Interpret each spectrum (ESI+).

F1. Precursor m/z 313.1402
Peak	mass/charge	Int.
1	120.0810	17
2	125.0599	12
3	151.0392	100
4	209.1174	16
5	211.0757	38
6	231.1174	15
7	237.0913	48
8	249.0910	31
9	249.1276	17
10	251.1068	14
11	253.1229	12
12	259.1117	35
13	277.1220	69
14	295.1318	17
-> Best ion formula, uncertain: C14H21N2O6+. The call may need more than this one scan. Retention time: 2.6 min.

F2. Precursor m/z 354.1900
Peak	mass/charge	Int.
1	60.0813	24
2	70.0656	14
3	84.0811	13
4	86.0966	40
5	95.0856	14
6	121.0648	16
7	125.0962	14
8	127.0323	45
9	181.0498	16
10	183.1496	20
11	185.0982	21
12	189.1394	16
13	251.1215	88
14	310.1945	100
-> Best ion formula, uncertain: C18H28NO6+. This scan alone may not settle the call. Retention time: 2.6 min.

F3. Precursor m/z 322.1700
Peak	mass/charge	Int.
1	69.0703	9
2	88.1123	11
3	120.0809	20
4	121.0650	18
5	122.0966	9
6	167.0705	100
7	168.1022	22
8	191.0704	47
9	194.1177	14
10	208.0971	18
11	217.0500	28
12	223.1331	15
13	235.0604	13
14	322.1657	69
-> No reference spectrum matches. No confident formula. Low-mass fragments fit 122.0966 C8H12N+, 120.0809 C8H10N+, 88.1123 C5H14N+, 69.0703 C5H9+. Commonly read as 120.0809 (phenylalanine immonium), though other structures fit. Retention time: 2.6 min.

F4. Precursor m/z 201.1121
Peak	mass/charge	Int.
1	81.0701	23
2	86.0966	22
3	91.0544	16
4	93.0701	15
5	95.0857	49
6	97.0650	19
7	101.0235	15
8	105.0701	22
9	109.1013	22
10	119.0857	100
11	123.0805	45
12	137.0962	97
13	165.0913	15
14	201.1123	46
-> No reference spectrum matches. No confident formula. Neutral losses: 2 H2O to 165.0913, CH2O2 + H2O to 137.0962. Low-mass fragments fit 109.1013 C8H13+, 101.0235 C4H5O3+, 95.0857 C7H11+, 93.0701 C7H9+, 81.0701 C6H9+. Retention time: 2.6 min.

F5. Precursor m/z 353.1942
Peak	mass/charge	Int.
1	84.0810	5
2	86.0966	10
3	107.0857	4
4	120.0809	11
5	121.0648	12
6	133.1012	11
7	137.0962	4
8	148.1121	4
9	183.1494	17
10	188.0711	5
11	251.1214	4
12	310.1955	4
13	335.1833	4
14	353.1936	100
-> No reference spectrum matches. No confident formula. Neutral losses: H2O to 335.1833. Low-mass fragments fit 148.1121 C10H14N+, 120.0809 C8H10N+, 107.0857 C8H11+, 86.0966 C5H12N+, 84.0810 C5H10N+. Commonly read as 120.0809 (phenylalanine immonium), 86.0966 (leucine or isoleucine immonium), 84.0810 (lysine or pipecolate immonium), though other structures fit. Retention time: 2.6 min.

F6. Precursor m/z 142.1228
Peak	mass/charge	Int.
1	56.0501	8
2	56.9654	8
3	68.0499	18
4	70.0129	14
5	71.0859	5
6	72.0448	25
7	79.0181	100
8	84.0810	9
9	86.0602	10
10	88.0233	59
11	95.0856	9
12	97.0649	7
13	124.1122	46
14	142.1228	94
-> Ion C8H16NO+, likely [M+H]+ of C8H15NO; structure open. Retention time: 2.7 min.

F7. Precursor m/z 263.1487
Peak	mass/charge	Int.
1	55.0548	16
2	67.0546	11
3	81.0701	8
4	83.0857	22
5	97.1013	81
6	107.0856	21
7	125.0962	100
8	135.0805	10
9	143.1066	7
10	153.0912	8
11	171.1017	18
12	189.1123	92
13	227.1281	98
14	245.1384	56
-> Probably MG 9:1;O2, C12H22O6, as [M+H]+. Retention time: 2.7 min.
Peaks: m/z 55.0548 C4H7+; m/z 67.0546 C5H7+; m/z 81.0701 C6H9+; m/z 83.0857 C6H11+; m/z 97.1013 C7H13+; m/z 107.0856 C8H11+; m/z 135.0805 C9H11O+; m/z 143.1066 C8H15O2+; m/z 153.0912 C9H13O2+; m/z 171.1017 C9H15O3+ (C3H8O3 lost); m/z 189.1123 C9H17O4+ (C3H6O2 lost); m/z 227.1281 C12H19O4+ (2 H2O lost); m/z 245.1384 C12H21O5+ (H2O lost)

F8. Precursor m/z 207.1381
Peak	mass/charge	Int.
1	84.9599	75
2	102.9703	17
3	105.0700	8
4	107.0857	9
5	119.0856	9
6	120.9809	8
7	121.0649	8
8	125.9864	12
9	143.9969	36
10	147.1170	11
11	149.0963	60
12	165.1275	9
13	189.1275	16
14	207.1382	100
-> Ion formula C13H19O2+; adduct and structure open. Retention time: 2.7 min.

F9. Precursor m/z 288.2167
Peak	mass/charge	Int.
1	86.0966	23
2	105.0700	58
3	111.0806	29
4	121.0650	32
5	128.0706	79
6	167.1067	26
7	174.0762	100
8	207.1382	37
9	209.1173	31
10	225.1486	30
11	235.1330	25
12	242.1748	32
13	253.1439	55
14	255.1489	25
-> Best ion formula, uncertain: C15H30NO4+. This scan alone may not settle the call. Retention time: 2.7 min.
Peaks: m/z 105.0700 C8H9+; m/z 111.0806 C7H11O+; m/z 121.0650 C8H9O+; m/z 174.0762 C7H12NO4+; m/z 207.1382 C13H19O2+ (C2H11NO2 lost); m/z 225.1486 C13H21O3+ (C2H9NO lost); m/z 242.1748 C13H24NO3+ (C2H6O lost)

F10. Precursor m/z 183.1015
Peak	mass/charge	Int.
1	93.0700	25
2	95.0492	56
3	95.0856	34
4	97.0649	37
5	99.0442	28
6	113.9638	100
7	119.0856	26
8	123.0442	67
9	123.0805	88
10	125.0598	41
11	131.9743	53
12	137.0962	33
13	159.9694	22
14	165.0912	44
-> Ion C10H15O3+, likely [M+H]+ of C10H14O3; structure open. Retention time: 2.7 min.
Peaks: m/z 93.0700 C7H9+ (C3H6O3 lost); m/z 95.0492 C6H7O+ (C4H8O2 lost); m/z 95.0856 C7H11+ (C3H4O3 lost); m/z 97.0649 C6H9O+ (C4H6O2 lost); m/z 99.0442 C5H7O2+ (C5H8O lost); m/z 119.0856 C9H11+ (CH2O2 + H2O lost); m/z 123.0442 C7H7O2+ (C3H8O lost); m/z 123.0805 C8H11O+ (C2H4O2 lost); m/z 125.0598 C7H9O2+ (C3H6O lost); m/z 137.0962 C9H13O+ (CH2O2 lost); m/z 165.0912 C10H13O2+ (H2O lost)

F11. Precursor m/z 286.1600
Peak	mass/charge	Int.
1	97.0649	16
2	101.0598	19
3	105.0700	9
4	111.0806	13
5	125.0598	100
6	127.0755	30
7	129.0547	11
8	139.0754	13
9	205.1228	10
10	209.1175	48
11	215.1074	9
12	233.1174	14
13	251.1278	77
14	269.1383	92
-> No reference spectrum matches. No confident formula. Low-mass fragments fit 105.0700 C8H9+. Retention time: 2.7 min.

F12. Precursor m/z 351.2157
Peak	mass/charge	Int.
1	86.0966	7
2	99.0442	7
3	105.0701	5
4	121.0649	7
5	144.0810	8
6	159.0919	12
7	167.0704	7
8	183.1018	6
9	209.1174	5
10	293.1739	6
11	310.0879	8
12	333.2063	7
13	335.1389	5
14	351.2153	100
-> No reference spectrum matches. No confident formula. Neutral losses: H2O to 333.2063. Low-mass fragments fit 159.0919 C10H11N2+, 144.0810 C10H10N+, 105.0701 C8H9+, 86.0966 C5H12N+. Commonly read as 159.0919 (tryptophan immonium), 86.0966 (leucine or isoleucine immonium), though other structures fit. Retention time: 2.7 min.

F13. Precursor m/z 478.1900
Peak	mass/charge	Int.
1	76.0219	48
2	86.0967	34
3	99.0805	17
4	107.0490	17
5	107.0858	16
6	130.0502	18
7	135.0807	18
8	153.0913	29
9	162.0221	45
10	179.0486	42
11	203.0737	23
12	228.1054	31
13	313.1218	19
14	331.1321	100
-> Best ion formula, uncertain: C20H32NO12+. This scan alone may not settle the call. Retention time: 2.7 min.

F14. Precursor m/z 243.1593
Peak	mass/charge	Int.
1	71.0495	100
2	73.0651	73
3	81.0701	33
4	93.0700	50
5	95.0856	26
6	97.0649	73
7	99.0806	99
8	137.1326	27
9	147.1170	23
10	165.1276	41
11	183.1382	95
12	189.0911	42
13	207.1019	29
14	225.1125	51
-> Ion C13H23O4+, likely [M+H]+ of C13H22O4; structure open. Retention time: 2.8 min.
Peaks: m/z 71.0495 C4H7O+; m/z 73.0651 C4H9O+; m/z 81.0701 C6H9+; m/z 93.0700 C7H9+; m/z 95.0856 C7H11+; m/z 97.0649 C6H9O+; m/z 99.0806 C6H11O+; m/z 137.1326 C10H17+; m/z 147.1170 C11H15+ (C2H8O4 lost); m/z 165.1276 C11H17O+ (C2H6O3 lost); m/z 183.1382 C11H19O2+ (C2H4O2 lost)

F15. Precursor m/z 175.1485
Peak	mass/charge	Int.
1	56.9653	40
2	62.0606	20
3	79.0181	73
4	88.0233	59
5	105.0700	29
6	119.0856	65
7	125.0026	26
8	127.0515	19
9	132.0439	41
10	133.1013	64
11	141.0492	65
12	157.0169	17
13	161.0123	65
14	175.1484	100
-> Ion formula C13H19+; adduct and structure open. Retention time: 2.8 min.

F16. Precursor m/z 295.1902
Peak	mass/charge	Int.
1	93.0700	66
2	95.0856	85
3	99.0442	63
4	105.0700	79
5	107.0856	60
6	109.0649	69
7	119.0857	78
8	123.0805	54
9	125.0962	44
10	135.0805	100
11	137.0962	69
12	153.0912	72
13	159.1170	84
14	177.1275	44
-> Ion C17H27O4+, likely [M+H]+ of C17H26O4; structure open. Retention time: 2.8 min.
Peaks: m/z 93.0700 C7H9+; m/z 95.0856 C7H11+; m/z 99.0442 C5H7O2+; m/z 105.0700 C8H9+; m/z 107.0856 C8H11+; m/z 109.0649 C7H9O+; m/z 119.0857 C9H11+; m/z 123.0805 C8H11O+; m/z 135.0805 C9H11O+; m/z 137.0962 C9H13O+; m/z 153.0912 C9H13O2+; m/z 159.1170 C12H15+; m/z 177.1275 C12H17O+

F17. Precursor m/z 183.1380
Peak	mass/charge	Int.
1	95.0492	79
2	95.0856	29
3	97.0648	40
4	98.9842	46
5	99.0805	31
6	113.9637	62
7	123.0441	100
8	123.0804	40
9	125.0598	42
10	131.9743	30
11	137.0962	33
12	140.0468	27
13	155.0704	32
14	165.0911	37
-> Ion C11H19O2+, likely [M+H]+ of C11H18O2; structure open. Retention time: 2.8 min.
Peaks: m/z 95.0492 C6H7O+ (C5H12O lost); m/z 95.0856 C7H11+ (C4H8O2 lost); m/z 97.0648 C6H9O+ (C5H10O lost); m/z 99.0805 C6H11O+ (C5H8O lost); m/z 123.0804 C8H11O+ (C3H8O lost); m/z 125.0598 C7H9O2+ (C4H10 lost); m/z 137.0962 C9H13O+ (C2H6O lost)

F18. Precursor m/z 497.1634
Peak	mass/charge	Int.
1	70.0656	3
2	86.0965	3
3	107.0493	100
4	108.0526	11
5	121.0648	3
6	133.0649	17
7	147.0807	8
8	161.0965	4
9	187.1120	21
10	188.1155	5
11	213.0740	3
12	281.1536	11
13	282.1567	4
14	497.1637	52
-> Ion C21H30NaO12+, likely [M+Na]+ of C21H30O12; structure open. This scan alone may not settle the call. Retention time: 2.8 min.
Peaks: m/z 107.0493 C7H7O+; m/z 133.0649 C9H9O+; m/z 147.0807 C10H11O+; m/z 161.0965 C11H13O+; m/z 187.1120 C13H15O+; m/z 281.1536 C19H21O2+; m/z 497.1637 precursor

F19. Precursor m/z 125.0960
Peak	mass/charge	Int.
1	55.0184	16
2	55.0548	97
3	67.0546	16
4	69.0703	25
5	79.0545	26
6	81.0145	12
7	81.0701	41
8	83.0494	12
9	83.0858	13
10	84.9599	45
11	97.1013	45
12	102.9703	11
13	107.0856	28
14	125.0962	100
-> Ion C8H13O+, likely [M+H]+ of C8H12O; structure open. Retention time: 2.8 min.
Peaks: m/z 55.0184 C3H3O+ (C5H10 lost); m/z 55.0548 C4H7+ (C4H6O lost); m/z 67.0546 C5H7+ (C3H6O lost); m/z 69.0703 C5H9+ (C3H4O lost); m/z 79.0545 C6H7+ (C2H6O lost); m/z 81.0701 C6H9+ (C2H4O lost); m/z 83.0494 C5H7O+ (C3H6 lost); m/z 83.0858 C6H11+ (C2H2O lost); m/z 97.1013 C7H13+ (CO lost); m/z 107.0856 C8H11+ (H2O lost)

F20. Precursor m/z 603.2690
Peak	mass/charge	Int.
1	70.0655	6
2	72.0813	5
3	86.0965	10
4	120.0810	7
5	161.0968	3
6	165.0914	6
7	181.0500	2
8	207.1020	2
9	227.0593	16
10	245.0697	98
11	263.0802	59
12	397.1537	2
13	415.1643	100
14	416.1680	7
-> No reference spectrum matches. No confident formula. Low-mass fragments fit 120.0810 C8H10N+, 86.0965 C5H12N+, 72.0813 C4H10N+, 70.0655 C4H8N+. Retention time: 2.8 min.

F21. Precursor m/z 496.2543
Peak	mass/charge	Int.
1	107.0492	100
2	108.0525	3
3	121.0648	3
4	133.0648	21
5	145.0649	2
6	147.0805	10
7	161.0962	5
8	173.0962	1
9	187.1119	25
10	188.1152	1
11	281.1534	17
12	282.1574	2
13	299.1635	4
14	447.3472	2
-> Tentatively OCC1OC(OC(CCc2ccc(O)cc2)CC(O)CCc2ccc(O)cc2)C(O)C(O)C1O or a related isomer (C25H34O9, [M+NH4]+). Retention time: 2.8 min.
Candidates for C25H34O9 [M+NH4]+, with the chance of each: 0.52 OCC1OC(OC(CCc2ccc(O)cc2)CC(O)CCc2ccc(O)cc2)C(O)C(O)C1O; 0.06 OCC1OC(OC(CCc2ccc(O)cc2)C(O)CCCc2ccc(O)cc2)C(O)C(O)C1O; 0.42 something else
Peaks: m/z 107.0492 C7H7O+; m/z 133.0648 C9H9O+; m/z 147.0805 C10H11O+; m/z 161.0962 C11H13O+; m/z 187.1119 C13H15O+

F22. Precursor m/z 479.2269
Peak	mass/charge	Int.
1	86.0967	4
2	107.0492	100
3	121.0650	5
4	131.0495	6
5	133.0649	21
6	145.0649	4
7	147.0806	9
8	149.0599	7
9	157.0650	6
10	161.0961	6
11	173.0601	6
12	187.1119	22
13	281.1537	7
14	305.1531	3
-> Tentatively OCC1OC(OC(CCc2ccc(O)cc2)CC(O)CCc2ccc(O)cc2)C(O)C(O)C1O or a related isomer (C25H34O9, [M+H]+). Retention time: 2.9 min.
Candidates for C25H34O9 [M+H]+, with the chance of each: 0.19 OCC1OC(OC(CCc2ccc(O)cc2)CC(O)CCc2ccc(O)cc2)C(O)C(O)C1O; 0.81 something else
Peaks: m/z 107.0492 C7H7O+; m/z 121.0650 C8H9O+; m/z 131.0495 C9H7O+; m/z 133.0649 C9H9O+; m/z 147.0806 C10H11O+; m/z 149.0599 C9H9O2+; m/z 157.0650 C11H9O+; m/z 161.0961 C11H13O+; m/z 173.0601 C11H9O2+; m/z 187.1119 C13H15O+; m/z 281.1537 C19H21O2+

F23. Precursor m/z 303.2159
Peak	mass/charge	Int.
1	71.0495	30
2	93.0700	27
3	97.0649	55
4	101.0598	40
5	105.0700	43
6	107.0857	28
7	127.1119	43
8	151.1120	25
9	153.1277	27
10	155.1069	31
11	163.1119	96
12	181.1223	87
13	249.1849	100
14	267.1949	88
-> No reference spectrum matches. No confident formula. Neutral losses: 2 H2O to 267.1949, 3 H2O to 249.1849. Low-mass fragments fit 107.0857 C8H11+, 105.0700 C8H9+, 93.0700 C7H9+, 71.0495 C4H7O+. Retention time: 2.9 min.

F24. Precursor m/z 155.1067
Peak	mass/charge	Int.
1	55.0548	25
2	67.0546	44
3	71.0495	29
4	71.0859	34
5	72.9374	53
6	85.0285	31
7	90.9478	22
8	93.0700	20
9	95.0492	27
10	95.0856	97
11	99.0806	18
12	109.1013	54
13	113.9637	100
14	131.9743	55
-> Ion C9H15O2+, likely [M+H]+ of C9H14O2; structure open. Retention time: 2.9 min.
Candidates for C9H14O2 [M+H]+, with the chance of each: 0.08 4-Oxo-2-nonenal, CCCCCC(=O)C=CC=O; 0.08 5-pentyl-3H-furan-2-one, CCCCCC1=CCC(=O)O1; 0.03 2-propan-2-ylcyclohexane-1,4-dione, CC(C)C1CC(=O)CCC1=O; 0.81 something else
Peaks: m/z 55.0548 C4H7+; m/z 67.0546 C5H7+ (C4H8O2 lost); m/z 71.0495 C4H7O+ (C5H8O lost); m/z 71.0859 C5H11+ (C4H4O2 lost); m/z 85.0285 C4H5O2+ (C5H10 lost); m/z 93.0700 C7H9+ (C2H6O2 lost); m/z 95.0492 C6H7O+ (C3H8O lost); m/z 95.0856 C7H11+ (C2H4O2 lost); m/z 99.0806 C6H11O+ (C3H4O lost); m/z 109.1013 C8H13+ (CH2O2 lost)

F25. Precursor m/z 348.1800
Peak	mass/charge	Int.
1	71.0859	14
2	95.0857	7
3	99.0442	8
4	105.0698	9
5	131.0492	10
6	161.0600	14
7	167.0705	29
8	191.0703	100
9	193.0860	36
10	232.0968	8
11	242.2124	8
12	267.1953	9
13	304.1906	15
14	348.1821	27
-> Best ion formula, uncertain: C19H26NO5+. Retention time: 2.9 min.
Peaks: m/z 71.0859 C5H11+; m/z 95.0857 C7H11+; m/z 99.0442 C5H7O2+; m/z 105.0698 C8H9+; m/z 131.0492 C9H7O+; m/z 161.0600 C10H9O2+; m/z 167.0705 C9H11O3+; m/z 191.0703 C11H11O3+; m/z 193.0860 C11H13O3+; m/z 232.0968 C13H14NO3+; m/z 304.1906 C18H26NO3+ (CO2 lost); m/z 348.1821 precursor

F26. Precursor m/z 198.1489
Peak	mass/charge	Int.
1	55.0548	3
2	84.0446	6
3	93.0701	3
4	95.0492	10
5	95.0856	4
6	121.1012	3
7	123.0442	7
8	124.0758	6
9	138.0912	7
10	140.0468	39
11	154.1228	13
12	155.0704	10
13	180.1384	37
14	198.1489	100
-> Ion formula C11H20NO2+; adduct and structure open. Retention time: 2.9 min.
Peaks: m/z 55.0548 C4H7+; m/z 84.0446 C4H6NO+; m/z 93.0701 C7H9+; m/z 95.0492 C6H7O+; m/z 95.0856 C7H11+; m/z 124.0758 C7H10NO+ (C4H10O lost); m/z 138.0912 C8H12NO+ (C3H8O lost); m/z 154.1228 C9H16NO+ (C2H4O lost); m/z 180.1384 C11H18NO+ (H2O lost); m/z 198.1489 precursor

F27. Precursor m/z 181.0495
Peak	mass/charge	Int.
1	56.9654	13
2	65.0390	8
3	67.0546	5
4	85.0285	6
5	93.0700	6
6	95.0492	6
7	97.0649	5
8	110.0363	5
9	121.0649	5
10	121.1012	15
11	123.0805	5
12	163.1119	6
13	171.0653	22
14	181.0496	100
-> Ion formula C9H9O4+; adduct and structure open. This scan alone may not settle the call. Retention time: 2.9 min.

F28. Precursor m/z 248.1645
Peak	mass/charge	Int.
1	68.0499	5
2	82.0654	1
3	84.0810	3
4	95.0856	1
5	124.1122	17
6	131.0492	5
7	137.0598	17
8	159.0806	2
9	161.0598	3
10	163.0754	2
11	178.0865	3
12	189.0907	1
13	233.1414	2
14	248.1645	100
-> Ion C15H22NO2+, likely [M+H]+ of C15H21NO2; structure open. Retention time: 2.9 min.
Peaks: m/z 68.0499 C4H6N+; m/z 82.0654 C5H8N+; m/z 84.0810 C5H10N+; m/z 95.0856 C7H11+; m/z 124.1122 C8H14N+; m/z 131.0492 C9H7O+; m/z 137.0598 C8H9O2+; m/z 159.0806 C11H11O+ (C4H11NO lost); m/z 161.0598 C10H9O2+ (C5H13N lost); m/z 163.0754 C10H11O2+ (C5H11N lost); m/z 178.0865 C10H12NO2+ (C5H10 lost); m/z 189.0907 C12H13O2+ (C3H9N lost); m/z 233.1414 C14H19NO2+•; m/z 248.1645 precursor

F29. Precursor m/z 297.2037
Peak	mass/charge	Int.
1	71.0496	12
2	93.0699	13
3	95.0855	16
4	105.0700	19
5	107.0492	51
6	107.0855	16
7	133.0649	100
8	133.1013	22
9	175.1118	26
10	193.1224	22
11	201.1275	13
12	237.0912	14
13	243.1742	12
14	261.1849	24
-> Best ion formula, uncertain: C17H29O4+. Retention time: 2.9 min.
Peaks: m/z 71.0496 C4H7O+; m/z 93.0699 C7H9+; m/z 95.0855 C7H11+; m/z 105.0700 C8H9+; m/z 107.0492 C7H7O+; m/z 107.0855 C8H11+; m/z 133.0649 C9H9O+; m/z 193.1224 C12H17O2+; m/z 201.1275 C14H17O+ (C3H12O3 lost); m/z 243.1742 C17H23O+ (3 H2O lost); m/z 261.1849 C17H25O2+ (2 H2O lost)

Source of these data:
Sample origin: Homo sapiens
Mass spectrometer: Q Exactive
Study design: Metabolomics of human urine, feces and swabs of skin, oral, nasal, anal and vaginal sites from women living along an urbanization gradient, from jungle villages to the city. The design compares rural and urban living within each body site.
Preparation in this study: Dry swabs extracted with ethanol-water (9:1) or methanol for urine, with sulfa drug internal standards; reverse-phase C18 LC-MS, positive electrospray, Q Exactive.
Material: vagina
Method: C18 positive ESI, Q Exactive
Clinical group: healthy
Extract: ethanol-water (9:1)
Dataset: Amerindians UrbanizationGradient
Repository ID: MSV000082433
